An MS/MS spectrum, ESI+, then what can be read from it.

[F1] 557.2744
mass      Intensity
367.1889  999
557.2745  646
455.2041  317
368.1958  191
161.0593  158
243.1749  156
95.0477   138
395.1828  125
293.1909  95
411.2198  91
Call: Ion formula C31H41O9+; adduct and structure open. A better scan would help confirm this. Confidence 0.95. Observed at 6.7 min.
Annotated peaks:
  95.0477 = C6H7O+
  161.0593 = C10H9O2+
  243.1749 = C17H23O+
  293.1909 = C21H25O+
  367.1889 = C23H27O4+ (C8H14O5 lost)
  395.1828 = C24H27O5+ (C7H14O4 lost)
  455.2041 = C26H31O7+ (C5H10O2 lost)
  557.2745 = precursor

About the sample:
Sample origin: Citrus sinensis
Instrument: maXis 4G
Preparation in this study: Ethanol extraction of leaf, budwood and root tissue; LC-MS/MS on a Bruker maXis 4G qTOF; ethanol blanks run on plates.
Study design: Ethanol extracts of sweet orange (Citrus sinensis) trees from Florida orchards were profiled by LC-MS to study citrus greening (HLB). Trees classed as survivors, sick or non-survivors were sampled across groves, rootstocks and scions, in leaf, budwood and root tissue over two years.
This injection: strain: Valencia scion; extract: ethanol; disease rating: 3.5; material: Roots; genotype: rootstock Swingle; setting: orchard grove
Project: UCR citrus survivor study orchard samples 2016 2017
Keywords: citrus, HLB, greening, leaf, orange, orchard
MassIVE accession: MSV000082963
